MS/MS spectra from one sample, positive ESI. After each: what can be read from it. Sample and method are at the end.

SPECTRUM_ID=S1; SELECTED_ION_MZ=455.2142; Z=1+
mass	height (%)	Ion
70.066	82	C4H8N+
72.081	31	C4H10N+
84.045	48	C4H6NO+
86.097	3
102.055	86	C4H8NO2+
118.086	27	C5H12NO2+
155.118	4	C8H15N2O+
181.098	57	C9H13N2O2+
183.113	83	C9H15N2O2+
191.082	4	C10H11N2O2+
209.092	42	C10H13N2O3+
211.108	8	C10H15N2O3+
229.119	100	C10H17N2O4+
247.129	8	C10H19N2O5+
338.135	19	C15H20N3O6+ (C5H11NO2 lost)
//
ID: C20H31N4O8+; most likely C20H30N4O8 as [M+H]+. No structure assigned. RT 242 s.
Candidates for C20H32N4O9 [M+H-H2O]+, with the chance of each: CC(C)C(NC(=O)C(CCC(=O)O)NC(=O)C1CCCN1C(=O)C(N)CCC(=O)O)C(=O)O (in silico), p=10% | none of these, p=90%

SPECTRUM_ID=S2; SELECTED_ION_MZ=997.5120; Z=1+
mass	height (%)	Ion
70.066	61	C4H8N+
84.045	10	C4H6NO+
110.072	100	C5H8N3+
155.093	40	C6H11N4O+
163.087	7	C9H11N2O+
181.097	20	C9H13N2O2+
183.150	6	C10H19N2O+
191.082	60	C10H11N2O2+
209.093	11	C10H13N2O3+
217.119	37	C9H17N2O4+
249.099	9	C11H13N4O3+
266.125	28	C11H16N5O3+
302.162	7	C15H20N5O2+
314.172	37
346.152	39
363.178	42
446.217	7
474.212	17
//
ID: Best ion formula, uncertain: C46H69N12O13+. RT 242 s.

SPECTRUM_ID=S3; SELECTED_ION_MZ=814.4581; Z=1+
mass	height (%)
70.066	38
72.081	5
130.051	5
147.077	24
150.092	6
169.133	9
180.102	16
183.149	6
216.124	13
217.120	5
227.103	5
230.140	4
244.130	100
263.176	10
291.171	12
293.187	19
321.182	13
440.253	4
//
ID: By mass alone: 150.092 C9H12NO+, 147.077 C5H11N2O3+, 70.066 C4H8N+. Formula: undetermined. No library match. RT 242 s.

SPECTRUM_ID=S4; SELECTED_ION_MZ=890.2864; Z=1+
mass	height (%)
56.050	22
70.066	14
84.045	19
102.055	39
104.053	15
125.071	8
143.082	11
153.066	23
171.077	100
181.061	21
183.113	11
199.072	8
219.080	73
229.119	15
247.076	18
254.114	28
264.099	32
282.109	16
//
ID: By mass alone: 171.077 C7H11N2O3+, 153.066 C7H9N2O2+, 143.082 C6H11N2O2+, 125.071 C6H9N2O+, 102.055 C4H8NO2+, 84.045 C4H6NO+, 70.066 C4H8N+, 56.050 C3H6N+. Formula: undetermined. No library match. RT 243 s.

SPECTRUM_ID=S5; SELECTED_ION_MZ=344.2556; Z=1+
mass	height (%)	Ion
70.066	3
72.081	36	C4H10N+
86.097	100	C5H12N+
132.102	3
185.165	72	C10H21N2O+ (C7H13NO3 lost)
199.181	6	C11H23N2O+ (C6H11NO3 lost)
213.160	29	C11H21N2O2+ (C6H13NO2 lost)
231.171	8	C11H23N2O3+ (C6H11NO lost)
//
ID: Tentatively Val-Leu-Ile, CCC(C)C(NC(=O)C(CC(C)C)NC(=O)C(N)C(C)C)C(=O)O or a related isomer (C17H33N3O4, [M+H]+). RT 244 s.
Candidates for C17H33N3O4 [M+H]+, with the chance of each: Val-Ile-Ile, CCC(C)C(NC(=O)C(NC(=O)C(N)C(C)C)C(C)CC)C(=O)O, p=6% | Val-Ile-Leu, CCC(C)C(NC(=O)C(N)C(C)C)C(=O)NC(CC(C)C)C(=O)O, p=4% | Val-Leu-Ile, CCC(C)C(NC(=O)C(CC(C)C)NC(=O)C(N)C(C)C)C(=O)O, p=3% | none of these, p=87%

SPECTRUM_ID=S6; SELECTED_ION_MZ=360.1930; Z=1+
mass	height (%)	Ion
70.066	100	C4H8N+
86.097	5	C5H12N+
98.060	3
116.071	19	C5H10NO2+
120.081	36	C8H10N+
150.059	4
201.123	4
213.124	55	C10H17N2O3+ (C9H9NO lost)
217.134	40	C13H17N2O+ (C6H9NO3 lost)
245.129	26	C14H17N2O2+ (C5H9NO2 lost)
360.193	5	precursor
//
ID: [M+H]+ of C19H25N3O4; probably Phe-Pro-Pro, NC(Cc1ccccc1)C(=O)N1CCCC1C(=O)N1CCCC1C(=O)O or a near isomer. RT 244 s.
Candidates for C19H25N3O4 [M+H]+, with the chance of each: Phe-Pro-Pro, NC(Cc1ccccc1)C(=O)N1CCCC1C(=O)N1CCCC1C(=O)O, p=74% | none of these, p=26%

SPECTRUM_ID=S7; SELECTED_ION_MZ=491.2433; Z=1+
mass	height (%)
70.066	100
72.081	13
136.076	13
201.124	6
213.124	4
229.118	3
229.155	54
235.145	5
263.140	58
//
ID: By mass alone: 136.076 C8H10NO+, 72.081 C4H10N+, 70.066 C4H8N+. Candidate ion formulas, none certain: C22H39N2O8S+ (score 0.23, explains 100%). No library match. RT 247 s.

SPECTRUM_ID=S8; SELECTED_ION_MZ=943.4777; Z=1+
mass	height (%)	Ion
70.066	65	C4H8N+
72.081	24	C4H10N+
86.097	17	C5H12N+
102.055	7	C4H8NO2+
127.087	17	C6H11N2O+
141.102	8	C7H13N2O+
155.082	71	C7H11N2O2+
169.098	7	C8H13N2O2+
186.124	31	C8H16N3O2+
187.071	8	C7H11N2O4+
197.129	8	C10H17N2O2+
214.119	7	C9H16N3O3+
243.135	7
256.130	14	C11H18N3O4+
284.125	100	C12H18N3O5+
300.155	8
369.213	11
397.210	19
//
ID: Best ion formula, uncertain: C40H67N10O16+. RT 248 s.

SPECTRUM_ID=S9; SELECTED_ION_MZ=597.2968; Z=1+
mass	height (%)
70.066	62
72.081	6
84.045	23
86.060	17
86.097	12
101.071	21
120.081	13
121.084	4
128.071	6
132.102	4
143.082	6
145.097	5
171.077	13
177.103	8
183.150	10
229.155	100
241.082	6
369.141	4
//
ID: By mass alone: 171.077 C7H11N2O3+, 145.097 C6H13N2O2+, 143.082 C6H11N2O2+, 128.071 C6H10NO2+, 120.081 C8H10N+, 101.071 C4H9N2O+, 86.097 C5H12N+, 86.060 C4H8NO+, 84.045 C4H6NO+, 72.081 C4H10N+, 70.066 C4H8N+. Candidate ion formulas, none certain: C36H41N2O6+ (score 0.23, explains 94%). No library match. RT 249 s.

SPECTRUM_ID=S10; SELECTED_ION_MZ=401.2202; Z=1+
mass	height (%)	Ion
70.066	88	C4H8N+
72.081	20	C4H10N+
86.097	43	C5H12N+
116.071	65	C5H10NO2+
127.087	11	C6H11N2O+
129.102	13	C6H13N2O+
130.066	28	C9H8N+
159.092	35	C10H11N2+
169.134	43	C9H17N2O+
186.128	29	C13H16N+
187.087	25	C11H11N2O+
196.113	8	C14H14N+
197.129	18	C10H17N2O2+
199.181	11	C11H23N2O+
213.139	22	C14H17N2+ (C7H12N2O4 lost)
241.134	57	C15H17N2O+ (C6H12N2O3 lost)
258.161	100	C15H20N3O+ (C6H9NO3 lost)
286.155	31	C16H20N3O2+ (C5H9NO2 lost)
//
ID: [M+H]+ of C21H28N4O4; probably CC(C)C(NC(=O)C(N)Cc1c[nH]c2ccccc12)C(=O)N1CCCC1C(=O)O or a near isomer. Class: Carboxylic acids and derivatives. RT 250 s.
Candidates for C21H28N4O4 [M+H]+, with the chance of each: CC(C)C(NC(=O)C(N)Cc1c[nH]c2ccccc12)C(=O)N1CCCC1C(=O)O, p=76% | none of these, p=24%

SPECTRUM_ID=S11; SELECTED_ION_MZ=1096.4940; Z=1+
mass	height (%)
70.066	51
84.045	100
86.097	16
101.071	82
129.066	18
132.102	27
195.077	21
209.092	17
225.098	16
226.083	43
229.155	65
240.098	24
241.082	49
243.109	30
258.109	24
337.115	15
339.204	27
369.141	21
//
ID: By mass alone: 132.102 C6H14NO2+, 129.066 C5H9N2O2+, 101.071 C4H9N2O+, 86.097 C5H12N+, 84.045 C4H6NO+, 70.066 C4H8N+. Formula: undetermined. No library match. RT 250 s.

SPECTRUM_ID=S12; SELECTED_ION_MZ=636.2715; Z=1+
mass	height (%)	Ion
70.066	100	C4H8N+
86.060	9	C4H8NO+
86.097	14	C5H12N+
116.071	13	C5H10NO2+
120.081	10	C8H10N+
136.076	20	C8H10NO+
167.082	9	C8H11N2O2+
171.077	13	C7H11N2O3+
178.050	8	C9H8NO3+
196.061	21	C9H10NO4+
217.134	65	C13H17N2O+
231.098	55	C9H15N2O5+
245.129	30	C14H17N2O2+
259.076	13
265.119	13	C13H17N2O4+
277.086	13
293.113	13	C14H17N2O5+
360.193	18
//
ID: C29H42N5O9S+; most likely C29H41N5O9S as [M+H]+. No structure assigned. This scan alone may not settle the call. RT 253 s.
Candidates for C29H41N5O9S [M+H]+, with the chance of each: CS(=O)CCC(NC(=O)C(N)CCC(=O)O)C(=O)N1CCCC1C(=O)NC(Cc1ccccc1)C(=O)N1CCCC1C(=O)O (in silico), p=12% | none of these, p=88%

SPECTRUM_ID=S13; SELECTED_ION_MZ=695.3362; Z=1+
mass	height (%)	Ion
70.066	100	C4H8N+
86.060	7	C4H8NO+
86.097	19	C5H12N+
127.087	5	C6H11N2O+
129.102	8	C6H13N2O+
130.050	10	C5H8NO3+
147.076	15	C5H11N2O3+
165.103	17	C9H13N2O+
171.077	13	C7H11N2O3+
211.109	5	C10H15N2O3+
244.130	8	C10H18N3O4+
260.160	6
266.115	8
333.156	7
360.194	5	C20H22N7+
379.162	7
408.191	9
436.185	21	C19H26N5O7+
//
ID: Best ion formula, uncertain: C30H47N8O11+. RT 254 s.

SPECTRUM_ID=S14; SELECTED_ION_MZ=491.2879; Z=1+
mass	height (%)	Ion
70.066	68	C4H8N+
72.081	4
116.071	4	C5H10NO2+
136.076	23	C8H10NO+
229.155	100	C11H21N2O3+
235.145	9	C13H19N2O2+
//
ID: Best ion formula, uncertain: C25H39N4O6+. RT 256 s.

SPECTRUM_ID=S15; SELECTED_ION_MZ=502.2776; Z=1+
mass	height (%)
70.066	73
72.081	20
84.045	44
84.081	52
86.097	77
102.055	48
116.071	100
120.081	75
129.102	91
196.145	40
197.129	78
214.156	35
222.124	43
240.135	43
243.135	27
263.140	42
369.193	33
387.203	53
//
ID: By mass alone: 129.102 C6H13N2O+, 120.081 C8H10N+, 116.071 C5H10NO2+, 102.055 C4H8NO2+, 86.097 C5H12N+, 84.081 C5H10N+, 84.045 C4H6NO+, 72.081 C4H10N+, 70.066 C4H8N+. Candidate ion formulas, none certain: C23H40N3O9+ (score 0.39, explains 100%). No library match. RT 257 s.

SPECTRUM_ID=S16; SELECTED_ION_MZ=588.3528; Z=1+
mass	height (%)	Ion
70.066	100	C4H8N+
72.081	14	C4H10N+
86.097	27	C5H12N+
95.061	15	C5H7N2+
116.071	33	C5H10NO2+
122.072	34	C6H8N3+
169.134	21	C9H17N2O+
170.138	10
183.150	75	C10H19N2O+
197.129	15	C10H17N2O2+
198.132	7
211.144	53	C11H19N2O2+
235.156	37	C12H19N4O+
263.151	62	C13H19N4O2+
302.173	12
303.175	10	C22H23O+
326.208	18
473.288	8	C24H37N6O4+ (C5H9NO2 lost)
//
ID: Best ion formula, uncertain: C29H46N7O6+. RT 257 s.

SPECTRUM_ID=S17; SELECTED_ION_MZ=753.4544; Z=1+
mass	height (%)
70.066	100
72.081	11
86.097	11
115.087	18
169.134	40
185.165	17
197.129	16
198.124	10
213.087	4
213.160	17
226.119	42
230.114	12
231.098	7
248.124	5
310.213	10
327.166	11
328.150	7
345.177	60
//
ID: By mass alone: 169.134 C9H17N2O+, 115.087 C5H11N2O+, 86.097 C5H12N+, 72.081 C4H10N+, 70.066 C4H8N+. Formula: undetermined. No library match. RT 258 s.

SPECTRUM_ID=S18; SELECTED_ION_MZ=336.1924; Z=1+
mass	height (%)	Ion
75.056	12	C2H7N2O+
84.081	3
86.097	37	C5H12N+
120.081	100	C8H10N+
132.102	10	C6H14NO2+
143.118	86	C7H15N2O+ (C10H11NO3 lost)
166.087	22	C9H12NO2+ (C8H14N2O2 lost)
171.113	11	C8H15N2O2+ (C9H11NO2 lost)
177.103	82	C10H13N2O+ (C7H13NO3 lost)
205.098	12	C11H13N2O2+ (C6H13NO2 lost)
//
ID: Tentatively Gly-Leu-Phe, CC(C)CC(NC(=O)CN)C(=O)NC(Cc1ccccc1)C(=O)O or a related isomer (C17H25N3O4, [M+H]+). RT 259 s.
Candidates for C17H25N3O4 [M+H]+, with the chance of each: Gly-Leu-Phe, CC(C)CC(NC(=O)CN)C(=O)NC(Cc1ccccc1)C(=O)O, p=29% | Gly-Phe-Leu, CC(C)CC(NC(=O)C(Cc1ccccc1)NC(=O)CN)C(=O)O, p=5% | Gly-Phe-Ile, CCC(C)C(NC(=O)C(Cc1ccccc1)NC(=O)CN)C(=O)O, p=5% | Gly-Ile-Phe, CCC(C)C(NC(=O)CN)C(=O)NC(Cc1ccccc1)C(=O)O, p=5% | none of these, p=56%

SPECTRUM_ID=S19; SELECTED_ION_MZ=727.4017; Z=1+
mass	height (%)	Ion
70.066	78	C4H8N+
72.081	18	C4H10N+
86.097	23	C5H12N+
102.055	10	C4H8NO2+
118.087	7	C5H12NO2+
127.087	18	C6H11N2O+
141.103	7	C7H13N2O+
155.082	72	C7H11N2O2+
186.124	27	C8H16N3O2+
187.072	7	C7H11N2O4+
197.129	9	C10H17N2O2+
215.140	8	C10H19N2O3+
256.130	16
284.125	100	C12H18N3O5+
300.156	6	C13H22N3O5+
369.214	15
397.208	17
514.288	17	C23H40N5O8+
//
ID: Best ion formula, uncertain: C32H55N8O11+. RT 259 s.

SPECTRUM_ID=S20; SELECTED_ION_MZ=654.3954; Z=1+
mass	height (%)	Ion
70.066	100	C4H8N+
72.081	8	C4H10N+
86.097	46	C5H12N+
98.060	12	C5H8NO+
120.081	8	C8H10N+
126.055	14	C6H8NO2+
169.134	6	C9H17N2O+
183.150	29	C10H19N2O+
195.114	7	C10H15N2O2+
200.140	27	C9H18N3O2+
211.145	22	C11H19N2O2+
228.135	8	C10H18N3O3+
244.131	8
245.114	18	C10H17N2O5+
308.197	12	C16H26N3O3+
325.188	8	C15H25N4O4+
330.203	13
427.256	65	C20H35N4O6+
//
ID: Best ion formula, uncertain: C34H52N7O6+. RT 262 s.

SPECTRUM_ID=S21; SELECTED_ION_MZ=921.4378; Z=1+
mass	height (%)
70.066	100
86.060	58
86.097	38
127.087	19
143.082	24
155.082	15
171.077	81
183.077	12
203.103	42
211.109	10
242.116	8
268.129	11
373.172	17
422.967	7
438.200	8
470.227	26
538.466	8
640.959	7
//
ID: By mass alone: 171.077 C7H11N2O3+, 155.082 C7H11N2O2+, 143.082 C6H11N2O2+, 127.087 C6H11N2O+, 86.097 C5H12N+, 86.060 C4H8NO+, 70.066 C4H8N+. Formula: undetermined. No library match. RT 264 s.

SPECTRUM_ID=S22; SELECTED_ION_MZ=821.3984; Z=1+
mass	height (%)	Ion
70.066	92	C4H8N+
72.081	7	C4H10N+
86.097	8	C5H12N+
120.081	6	C8H10N+
127.087	6	C6H11N2O+
150.092	6	C9H12NO+
166.088	8
180.102	10	C10H14NO2+
216.124	13
217.133	10	C13H17N2O+
221.129	11	C12H17N2O2+
223.144	9	C12H19N2O2+
226.120	6
245.114	100	C10H17N2O5+
249.124	19	C13H17N2O3+
251.140	19	C13H19N2O3+
269.150	7	C13H21N2O4+
279.135	12
//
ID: Best ion formula, uncertain: C38H57N6O14+. RT 264 s.

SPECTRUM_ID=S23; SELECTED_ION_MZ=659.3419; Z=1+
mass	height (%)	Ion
70.066	93	C4H8N+
72.081	5	C4H10N+
120.081	5	C8H10N+
143.118	4
171.113	4	C8H15N2O2+
217.134	30	C13H17N2O+
245.113	100	C10H17N2O5+
268.166	5	C13H22N3O3+
//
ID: [M+H]+ of C32H46N6O9; probably CC(NC(=O)C(N)C(C)C)C(=O)N1CCCC1C(=O)NC(Cc1ccccc1)C(=O)N1CCCC1C(=O)NC(CCC(=O)O)C(=O)O or a near isomer. RT 265 s.
Candidates for C32H46N6O9 [M+H]+, with the chance of each: CC(NC(=O)C(N)C(C)C)C(=O)N1CCCC1C(=O)NC(Cc1ccccc1)C(=O)N1CCCC1C(=O)NC(CCC(=O)O)C(=O)O, p=74% | none of these, p=26%

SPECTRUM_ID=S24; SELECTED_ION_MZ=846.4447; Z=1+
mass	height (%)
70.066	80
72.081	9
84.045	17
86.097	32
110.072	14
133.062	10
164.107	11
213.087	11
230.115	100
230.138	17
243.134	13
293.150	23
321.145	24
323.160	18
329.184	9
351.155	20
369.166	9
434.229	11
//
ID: By mass alone: 164.107 C10H14NO+, 110.072 C5H8N3+, 86.097 C5H12N+, 84.045 C4H6NO+, 72.081 C4H10N+, 70.066 C4H8N+. Formula: undetermined. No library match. RT 268 s.

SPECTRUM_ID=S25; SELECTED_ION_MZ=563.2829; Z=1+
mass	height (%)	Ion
68.050	9	C4H6N+
70.066	59	C4H8N+
72.081	16	C4H10N+
86.060	100	C4H8NO+
86.097	40	C5H12N+
120.081	21	C8H10N+
129.102	7	C6H13N2O+
132.102	13	C6H14NO2+
143.082	68	C6H11N2O2+
143.118	11	C7H15N2O+
166.087	13	C9H12NO2+
171.077	92	C7H11N2O3+
177.102	18	C10H13N2O+
189.123	8	C8H17N2O3+
228.098	32	C9H14N3O4+
246.109	7	C9H16N3O5+
359.193	73	C15H27N4O6+
393.178	37	C18H25N4O6+ (C8H14N2O2 lost)
//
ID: C26H39N6O8+; most likely C26H38N6O8 as [M+H]+. No structure assigned. This scan alone may not settle the call. RT 268 s.

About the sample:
Sample origin: Bacteroides thetaiotaomicron
MS platform: Q Exactive
Preparation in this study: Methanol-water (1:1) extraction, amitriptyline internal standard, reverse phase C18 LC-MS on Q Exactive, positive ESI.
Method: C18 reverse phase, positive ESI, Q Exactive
Setting: anaerobic
Medium: diluted BHI
Extract: methanol-water (1:1)
Treatment: reference chemical mix
Material: culture supernatant
Time: 24 h
Strain: VPI-5482
Dose: 100 uL
Project: Bacteroides thetaiotaomicron
Keywords: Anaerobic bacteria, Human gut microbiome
